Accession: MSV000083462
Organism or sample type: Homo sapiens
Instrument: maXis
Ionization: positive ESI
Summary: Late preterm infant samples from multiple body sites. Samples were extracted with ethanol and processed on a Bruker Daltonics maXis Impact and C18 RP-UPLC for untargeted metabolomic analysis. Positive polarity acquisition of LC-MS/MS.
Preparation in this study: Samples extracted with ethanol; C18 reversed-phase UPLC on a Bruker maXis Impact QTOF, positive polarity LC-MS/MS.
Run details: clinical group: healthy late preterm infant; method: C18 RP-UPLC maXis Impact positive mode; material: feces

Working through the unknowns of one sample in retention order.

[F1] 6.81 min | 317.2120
105.0350(44.9) "C7H5O+"
106.0379(4.0)
149.0615(100.0) "C9H9O2+"
150.0646(14.3)
Result: A weak lead: FA 18:3;O, C18H30O3, [M+Na]+. This ion alone may not settle the call. Estimated probability 0.57.

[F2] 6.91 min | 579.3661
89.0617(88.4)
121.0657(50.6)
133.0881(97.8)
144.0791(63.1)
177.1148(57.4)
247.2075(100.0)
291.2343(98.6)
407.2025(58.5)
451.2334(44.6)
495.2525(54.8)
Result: Low-mass fragments fit 89.0617 C4H9O2+. Possible markers: 89.0617 (polyethylene glycol unit). Formula: undetermined. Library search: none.

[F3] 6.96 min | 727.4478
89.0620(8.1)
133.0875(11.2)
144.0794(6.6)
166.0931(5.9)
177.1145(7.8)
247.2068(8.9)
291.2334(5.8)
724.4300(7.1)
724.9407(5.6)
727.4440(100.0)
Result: Low-mass fragments fit 89.0620 C4H9O2+. Possible markers: 89.0620 (polyethylene glycol unit). Ranked ion formulas (unconfirmed): C39H69O8P2+ 0.09. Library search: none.

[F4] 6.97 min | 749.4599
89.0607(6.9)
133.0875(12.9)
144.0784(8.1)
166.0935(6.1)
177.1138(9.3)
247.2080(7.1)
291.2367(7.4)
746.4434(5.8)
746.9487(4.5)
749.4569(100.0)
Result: Low-mass fragments fit 89.0607 C4H9O2+. Possible markers: 89.0607 (polyethylene glycol unit). Formula: undetermined. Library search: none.

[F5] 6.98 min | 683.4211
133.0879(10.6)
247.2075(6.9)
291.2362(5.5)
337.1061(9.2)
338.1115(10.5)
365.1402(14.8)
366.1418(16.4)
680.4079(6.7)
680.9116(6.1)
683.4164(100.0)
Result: Formula: undetermined. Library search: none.

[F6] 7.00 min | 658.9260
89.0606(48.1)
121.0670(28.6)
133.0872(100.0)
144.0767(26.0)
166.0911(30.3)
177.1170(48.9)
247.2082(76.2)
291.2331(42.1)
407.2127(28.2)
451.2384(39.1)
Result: Low-mass fragments fit 89.0606 C4H9O2+. Possible markers: 89.0606 (polyethylene glycol unit). Formula: undetermined. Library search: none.

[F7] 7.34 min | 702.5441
89.0627(51.0)
133.0877(100.0) "C6H13O3+"
177.1150(41.4)
183.2127(17.8) "C13H27+"
221.1401(21.4) "C10H21O5+"
365.1449(36.9)
407.0621(41.5)
503.2966(14.3)
685.5187(18.8) "C35H73O12+"
702.5455(64.9) "C35H76NO12+ (precursor)"
Result: Tentative composition C35H76NO12+. Estimated probability 0.63.

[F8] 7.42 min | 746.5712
71.0869(12.7) "C5H11+"
89.0611(64.7) "C4H9O2+"
131.0692(12.8) "C6H11O3+"
133.0880(100.0) "C6H13O3+"
177.1147(57.1) "C8H17O4+"
183.2104(11.3) "C13H27+"
184.0750(21.2) "C12H10NO+"
221.1399(17.7) "C10H21O5+"
729.5428(25.4) "C37H77O13+"
746.5681(38.5) "C37H80NO13+ (precursor)"
Result: Tentative composition C37H80NO13+. Likely class: Organooxygen compounds. This scan alone may not settle the call. Estimated probability 0.84.

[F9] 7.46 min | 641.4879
87.0452(4.7) "C4H7O2+"
133.0861(15.5) "C6H13O3+"
283.2639(6.6) "C18H35O2+"
325.1324(3.4)
325.2019(100.0) "C18H29O5+"
326.2045(18.5)
337.0639(7.1)
337.1072(82.6)
338.1099(13.2)
Result: Tentative composition C33H69O11+. This scan alone may not settle the call. Estimated probability 0.89.

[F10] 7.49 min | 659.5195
89.0622(46.0)
133.0879(100.0)
134.0914(10.3)
177.1144(50.7)
183.2122(23.4) "C13H27+"
315.2936(8.7) "C19H39O3+"
459.2861(9.4)
641.4906(30.2)
642.4980(9.9)
659.5159(8.8)
Result: Tentative composition C39H72NaO6+. The call may need more than this one scan. Estimated probability 0.53.

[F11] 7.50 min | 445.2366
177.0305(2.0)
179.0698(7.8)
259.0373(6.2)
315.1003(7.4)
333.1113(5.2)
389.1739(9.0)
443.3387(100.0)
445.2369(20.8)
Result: Tentative composition C20H39NaO7P+. Much of the strong signal is not assigned to this ion.

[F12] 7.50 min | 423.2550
134.9855(10.1) "C3H4O4P+"
152.9958(50.5) "C3H6O5P+"
162.9810(39.8) "C4H4O5P+"
163.9847(2.6)
180.9919(100.0) "C4H6O6P+"
181.9949(3.3)
199.0015(18.0)
237.0559(3.1)
311.1300(2.0)
Result: [M+H]+ of C20H39O7P; best candidate, uncertain: dibutyl 2-dibutoxyphosphorylbutanedioate, CCCCOC(=O)CC(C(=O)OCCCC)P(=O)(OCCCC)OCCCC. This scan alone may not settle the call. Estimated probability 0.57.
Ranked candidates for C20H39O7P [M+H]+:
dibutyl 2-dibutoxyphosphorylbutanedioate, CCCCOC(=O)CC(C(=O)OCCCC)P(=O)(OCCCC)OCCCC 57%
other 43%

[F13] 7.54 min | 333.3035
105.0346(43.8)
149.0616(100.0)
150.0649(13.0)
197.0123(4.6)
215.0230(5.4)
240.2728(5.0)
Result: Tentative composition C19H41O4+. This scan alone may not settle the call. Much of the strong signal is not assigned to this ion.

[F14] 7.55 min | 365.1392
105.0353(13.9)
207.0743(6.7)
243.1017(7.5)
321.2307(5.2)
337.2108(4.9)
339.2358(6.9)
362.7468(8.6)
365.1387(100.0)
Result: Tentative composition C20H22NaO5+. This scan alone may not settle the call.

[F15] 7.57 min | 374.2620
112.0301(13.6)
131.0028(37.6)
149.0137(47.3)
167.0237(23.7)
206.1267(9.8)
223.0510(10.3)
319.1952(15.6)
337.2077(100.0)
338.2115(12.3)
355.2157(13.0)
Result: Formula: undetermined. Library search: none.

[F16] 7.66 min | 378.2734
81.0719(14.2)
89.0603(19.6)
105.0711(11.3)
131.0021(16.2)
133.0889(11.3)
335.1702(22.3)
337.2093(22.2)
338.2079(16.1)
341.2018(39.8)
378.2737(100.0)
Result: Low-mass fragments fit 89.0603 C4H9O2+, 81.0719 C6H9+. Possible markers: 89.0603 (polyethylene glycol unit). Formula: undetermined. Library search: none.

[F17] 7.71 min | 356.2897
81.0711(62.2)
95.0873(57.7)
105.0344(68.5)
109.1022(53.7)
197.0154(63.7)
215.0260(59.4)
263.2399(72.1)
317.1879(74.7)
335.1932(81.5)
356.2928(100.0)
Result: Low-mass fragments fit 109.1022 C8H13+, 95.0873 C7H11+, 81.0711 C6H9+. Formula: undetermined. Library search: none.

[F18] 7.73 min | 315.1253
95.0499(2.2)
105.0352(43.9) "C7H5O+"
106.0375(2.3)
149.0612(100.0) "C9H9O2+"
150.0648(8.6)
Result: Likely Diethylene glycol dibenzoate, O=C(OCCOCCOC(=O)c1ccccc1)c1ccccc1 or a close isomer (C18H18O5, [M+H]+). Estimated probability 0.89.
Ranked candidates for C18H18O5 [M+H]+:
Diethylene glycol dibenzoate, O=C(OCCOCCOC(=O)c1ccccc1)c1ccccc1 45%
other 55%

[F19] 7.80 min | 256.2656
88.0780(11.1)
102.0932(13.6) "C5H12NO+"
256.2654(100.0) "C16H34NO+ (precursor)"
Result: Likely formula C16H33NO ([M+H]+, ion C16H34NO+). Estimated probability 0.89.
Ranked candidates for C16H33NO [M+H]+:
Palmitamide, CCCCCCCCCCCCCCCC(N)=O 30%
N-methylpentadecanamide, CCCCCCCCCCCCCCC(=O)NC 6%
N-tetradecylacetamide, CCCCCCCCCCCCCCNC(C)=O 3%
other 61%

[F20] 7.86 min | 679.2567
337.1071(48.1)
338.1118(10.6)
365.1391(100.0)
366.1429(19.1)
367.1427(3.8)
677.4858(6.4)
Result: Ranked ion formulas (unconfirmed): C40H39O10+ 0.14. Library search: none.

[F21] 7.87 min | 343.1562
105.0352(100.0) "C7H5O+"
106.0384(3.8)
163.0761(58.9) "C10H11O2+"
164.0809(11.9)
197.0154(8.6)
215.0221(4.0)
Result: [M+H]+ of C20H22O5; best candidate, uncertain: Di(propylene glycol) dibenzoate, CC(COCC(C)OC(=O)c1ccccc1)OC(=O)c1ccccc1. Likely class: Benzene and substituted derivatives. Estimated probability 0.60.
Ranked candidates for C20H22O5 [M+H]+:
Di(propylene glycol) dibenzoate, CC(COCC(C)OC(=O)c1ccccc1)OC(=O)c1ccccc1 60%
2-(2-benzoyloxypropoxy)propyl benzoate, CC(COC(=O)c1ccccc1)OCC(C)OC(=O)c1ccccc1 11%
3-(3-benzoyloxypropoxy)propyl benzoate, O=C(OCCCOCCCOC(=O)c1ccccc1)c1ccccc1 10%
2-(1-benzoyloxypropan-2-yloxy)propyl benzoate, CC(COC(=O)c1ccccc1)OC(C)COC(=O)c1ccccc1 9%
other 10%

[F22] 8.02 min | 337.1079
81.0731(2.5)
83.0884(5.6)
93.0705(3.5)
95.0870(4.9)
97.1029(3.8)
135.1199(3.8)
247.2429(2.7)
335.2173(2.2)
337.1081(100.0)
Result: The ion is C18H18NaO5+. This ion alone may not settle the call.

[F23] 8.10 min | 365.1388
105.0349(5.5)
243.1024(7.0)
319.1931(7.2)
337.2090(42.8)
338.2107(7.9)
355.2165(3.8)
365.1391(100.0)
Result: The ion is C20H22NaO5+. This scan alone may not settle the call.

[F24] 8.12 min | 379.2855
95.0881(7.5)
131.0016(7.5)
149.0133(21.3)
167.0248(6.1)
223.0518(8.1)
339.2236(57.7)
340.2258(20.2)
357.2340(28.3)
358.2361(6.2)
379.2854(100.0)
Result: Tentative composition C23H39O4+. This scan alone may not settle the call. Much of the strong signal is not assigned to this ion.

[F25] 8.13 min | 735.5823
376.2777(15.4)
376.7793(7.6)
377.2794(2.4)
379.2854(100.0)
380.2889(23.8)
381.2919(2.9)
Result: Tentative composition C42H80NaO8+. This scan alone may not settle the call. Estimated probability 0.68.

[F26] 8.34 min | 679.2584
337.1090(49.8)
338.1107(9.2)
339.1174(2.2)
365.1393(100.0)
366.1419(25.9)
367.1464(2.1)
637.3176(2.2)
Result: Ranked ion formulas (unconfirmed): C33H43O15+ 0.20. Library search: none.

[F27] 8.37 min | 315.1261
95.0500(2.6)
105.0346(35.9) "C7H5O+"
149.0612(100.0) "C9H9O2+"
150.0651(12.5)
Result: Likely Diethylene glycol dibenzoate, O=C(OCCOCCOC(=O)c1ccccc1)c1ccccc1 or a close isomer (C18H18O5, [M+H]+). Estimated probability 0.89.
Ranked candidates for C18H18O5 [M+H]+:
Diethylene glycol dibenzoate, O=C(OCCOCCOC(=O)c1ccccc1)c1ccccc1 45%
other 55%

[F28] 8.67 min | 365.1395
109.1023(5.4) "C8H13+"
243.1031(11.1)
365.1389(100.0) "C20H22NaO5+ (precursor)"
Result: Tentative composition C20H22NaO5+. This scan alone may not settle the call. Estimated probability 0.89.

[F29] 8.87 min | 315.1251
105.0349(39.5) "C7H5O+"
106.0391(4.0)
149.0610(100.0) "C9H9O2+"
150.0636(11.1)
312.3319(5.9)
313.3322(7.6)
Result: Likely Diethylene glycol dibenzoate, O=C(OCCOCCOC(=O)c1ccccc1)c1ccccc1 or a close isomer (C18H18O5, [M+H]+). Estimated probability 0.89.
Ranked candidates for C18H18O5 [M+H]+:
Diethylene glycol dibenzoate, O=C(OCCOCCOC(=O)c1ccccc1)c1ccccc1 45%
other 55%

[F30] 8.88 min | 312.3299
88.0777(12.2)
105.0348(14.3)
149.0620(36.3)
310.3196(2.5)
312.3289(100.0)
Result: The ion is C20H42NO+. This scan alone may not settle the call.

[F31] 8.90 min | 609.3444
337.1082(5.7) "C18H18NaO5+"
607.3461(4.2)
609.3443(100.0) "C34H50NaO8+ (precursor)"
Result: Tentative composition C34H50NaO8+. This scan alone may not settle the call. Estimated probability 0.71.

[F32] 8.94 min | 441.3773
135.0833(4.3)
149.0977(5.6) "C10H13O+"
177.1660(3.7) "C13H21+"
189.1645(6.5) "C14H21+"
233.1942(4.4)
235.1721(6.5) "C15H23O2+"
287.2383(13.4) "C20H31O+"
438.5102(17.4)
439.5120(9.3)
441.3763(100.0) "C30H49O2+ (precursor)"
Result: The ion is C30H49O2+. This scan alone may not settle the call. Estimated probability 0.97.

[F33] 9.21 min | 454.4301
138.1297(69.7) "C9H16N+"
166.1245(33.7) "C10H16NO+"
184.1348(49.9) "C10H18NO2+"
185.1362(16.3)
268.3036(14.9) "C18H38N+"
270.3171(100.0) "C18H40N+"
271.3196(15.9)
408.4218(26.8) "C27H54NO+"
436.4169(30.0) "C28H54NO2+"
452.5240(23.6)
Result: Tentatively 10-(octadecylamino)-10-oxodecanoic acid, CCCCCCCCCCCCCCCCCCNC(=O)CCCCCCCCC(=O)O or a related isomer (C28H55NO3, [M+H]+). This scan alone may not settle the call. Estimated probability 0.61.
Ranked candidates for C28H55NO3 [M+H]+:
10-(octadecylamino)-10-oxodecanoic acid, CCCCCCCCCCCCCCCCCCNC(=O)CCCCCCCCC(=O)O 61%
other 39%

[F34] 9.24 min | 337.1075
83.0870(27.7) "C6H11+"
95.0863(20.0) "C7H11+"
97.1025(26.2) "C7H13+"
100.0767(21.3)
107.0878(18.7) "C8H11+"
111.0807(19.5) "C7H11O+"
121.1015(27.7) "C9H13+"
135.1179(29.7) "C10H15+"
149.1342(18.3)
337.1085(100.0) "C18H18NaO5+ (precursor)"
Result: Tentative composition C18H18NaO5+. This scan alone may not settle the call. Estimated probability 0.80.
